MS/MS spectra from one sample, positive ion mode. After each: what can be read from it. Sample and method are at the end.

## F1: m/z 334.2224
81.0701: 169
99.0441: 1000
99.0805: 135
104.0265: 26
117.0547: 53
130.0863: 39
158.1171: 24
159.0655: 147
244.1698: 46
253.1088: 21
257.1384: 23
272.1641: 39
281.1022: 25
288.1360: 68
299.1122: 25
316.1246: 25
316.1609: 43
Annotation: Small ions: 159.0655 C7H11O4+, 117.0547 C5H9O3+, 99.0805 C6H11O+, 99.0441 C5H7O2+, 81.0701 C6H9+. Elutes at 3.2 min.

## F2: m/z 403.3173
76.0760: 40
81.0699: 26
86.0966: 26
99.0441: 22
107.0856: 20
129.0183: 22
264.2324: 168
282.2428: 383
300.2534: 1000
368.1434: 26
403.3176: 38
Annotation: No confident match or formula. Elutes at 4.8 min.

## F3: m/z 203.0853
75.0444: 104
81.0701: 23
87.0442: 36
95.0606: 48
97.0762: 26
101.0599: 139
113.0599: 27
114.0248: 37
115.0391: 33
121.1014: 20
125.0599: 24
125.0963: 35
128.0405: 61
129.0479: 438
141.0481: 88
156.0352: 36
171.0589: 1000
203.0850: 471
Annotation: Small ions: 101.0599 C5H9O2+, 75.0444 C3H7O2+. Elutes at 3.0 min.

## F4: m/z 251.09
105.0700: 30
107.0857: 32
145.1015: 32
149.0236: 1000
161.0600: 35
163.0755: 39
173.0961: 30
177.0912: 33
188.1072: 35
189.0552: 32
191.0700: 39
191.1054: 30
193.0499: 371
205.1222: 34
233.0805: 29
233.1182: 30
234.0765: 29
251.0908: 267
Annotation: Unassigned. Elutes at 4.7 min.

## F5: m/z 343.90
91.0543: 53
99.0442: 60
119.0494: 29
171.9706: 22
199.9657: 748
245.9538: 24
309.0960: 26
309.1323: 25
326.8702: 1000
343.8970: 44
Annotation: Small ions: 99.0442 C5H7O2+, 91.0543 C7H7+. Elutes at 3.8 min.

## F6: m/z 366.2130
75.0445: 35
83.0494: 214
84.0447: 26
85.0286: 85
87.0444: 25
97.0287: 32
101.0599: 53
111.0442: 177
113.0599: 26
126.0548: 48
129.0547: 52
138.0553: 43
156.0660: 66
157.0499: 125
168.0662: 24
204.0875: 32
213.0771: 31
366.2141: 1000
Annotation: Small ions: 157.0499 C7H9O4+, 156.0660 C7H10NO3+, 138.0553 C7H8NO2+, 129.0547 C6H9O3+, 126.0548 C6H8NO2+, 113.0599 C6H9O2+, 111.0442 C6H7O2+, 101.0599 C5H9O2+, 97.0287 C5H5O2+, 87.0444 C4H7O2+, 85.0286 C4H5O2+, 84.0447 C4H6NO+, 83.0494 C5H7O+, 75.0445 C3H7O2+. Elutes at 0.9 min.

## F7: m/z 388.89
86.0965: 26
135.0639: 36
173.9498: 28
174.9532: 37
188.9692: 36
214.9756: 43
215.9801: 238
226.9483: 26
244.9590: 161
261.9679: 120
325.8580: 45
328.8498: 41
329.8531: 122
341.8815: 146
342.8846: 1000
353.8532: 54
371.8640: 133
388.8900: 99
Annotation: Reads as inorganic or metal-containing ion. Confidence 0.65. Elutes at 3.4 min.

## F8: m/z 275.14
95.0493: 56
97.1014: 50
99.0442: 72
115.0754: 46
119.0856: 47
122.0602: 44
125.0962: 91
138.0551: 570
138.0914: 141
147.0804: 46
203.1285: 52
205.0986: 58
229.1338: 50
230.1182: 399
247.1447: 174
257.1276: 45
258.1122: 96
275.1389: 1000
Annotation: Small ions: 138.0914 C8H12NO+, 138.0551 C7H8NO2+, 125.0962 C8H13O+, 122.0602 C7H8NO+, 119.0856 C9H11+, 115.0754 C6H11O2+, 99.0442 C5H7O2+, 97.1014 C7H13+, 95.0493 C6H7O+. Elutes at 5.3 min.

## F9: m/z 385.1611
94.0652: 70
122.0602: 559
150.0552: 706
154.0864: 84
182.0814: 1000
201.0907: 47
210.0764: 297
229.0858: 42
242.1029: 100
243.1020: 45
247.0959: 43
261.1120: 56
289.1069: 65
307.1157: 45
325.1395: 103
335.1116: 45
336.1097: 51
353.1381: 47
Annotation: Reads as calcium adduct ion (CaC13H31NO9+). Confidence 0.59. Elutes at 5.1 min.

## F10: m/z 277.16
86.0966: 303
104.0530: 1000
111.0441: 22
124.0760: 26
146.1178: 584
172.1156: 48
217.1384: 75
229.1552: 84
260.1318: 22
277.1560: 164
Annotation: Small ions: 146.1178 C7H16NO2+, 86.0966 C5H12N+. Elutes at 4.7 min.

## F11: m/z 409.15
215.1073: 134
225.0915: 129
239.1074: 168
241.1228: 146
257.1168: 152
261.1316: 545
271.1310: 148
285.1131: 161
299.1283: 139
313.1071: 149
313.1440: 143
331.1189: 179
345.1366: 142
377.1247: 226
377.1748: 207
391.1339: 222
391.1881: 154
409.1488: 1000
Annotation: No annotation. Elutes at 5.3 min.

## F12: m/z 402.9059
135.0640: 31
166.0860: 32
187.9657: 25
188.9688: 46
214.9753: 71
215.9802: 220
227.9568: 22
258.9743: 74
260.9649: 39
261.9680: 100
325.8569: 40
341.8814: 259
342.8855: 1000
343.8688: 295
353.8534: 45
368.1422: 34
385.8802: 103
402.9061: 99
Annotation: Unassigned. Elutes at 4.5 min.

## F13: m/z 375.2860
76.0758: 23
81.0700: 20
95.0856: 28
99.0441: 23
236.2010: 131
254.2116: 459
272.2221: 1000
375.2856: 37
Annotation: Unassigned. Elutes at 3.6 min.

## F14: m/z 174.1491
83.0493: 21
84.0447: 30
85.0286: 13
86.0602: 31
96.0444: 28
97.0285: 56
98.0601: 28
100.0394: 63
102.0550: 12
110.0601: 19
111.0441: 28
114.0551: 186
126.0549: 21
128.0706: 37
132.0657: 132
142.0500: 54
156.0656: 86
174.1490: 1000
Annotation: Small ions: 102.0550 C4H8NO2+, 86.0602 C4H8NO+. Elutes at 1.1 min.

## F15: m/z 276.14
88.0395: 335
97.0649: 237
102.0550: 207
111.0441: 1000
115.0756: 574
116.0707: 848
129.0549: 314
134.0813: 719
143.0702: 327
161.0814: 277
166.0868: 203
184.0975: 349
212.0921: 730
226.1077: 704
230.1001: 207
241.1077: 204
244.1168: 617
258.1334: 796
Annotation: Small ions: 134.0813 C5H12NO3+, 97.0649 C6H9O+. Elutes at 3.7 min.

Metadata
Source given for the study: environmental samples
MS platform: Q Exactive
Preparation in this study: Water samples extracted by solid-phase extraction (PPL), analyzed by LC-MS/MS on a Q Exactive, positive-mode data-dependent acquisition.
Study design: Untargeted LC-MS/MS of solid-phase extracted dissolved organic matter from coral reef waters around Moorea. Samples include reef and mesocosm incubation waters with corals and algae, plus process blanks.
Setting: coral reef, Moorea
Extract: solid-phase extraction (PPL)
Material: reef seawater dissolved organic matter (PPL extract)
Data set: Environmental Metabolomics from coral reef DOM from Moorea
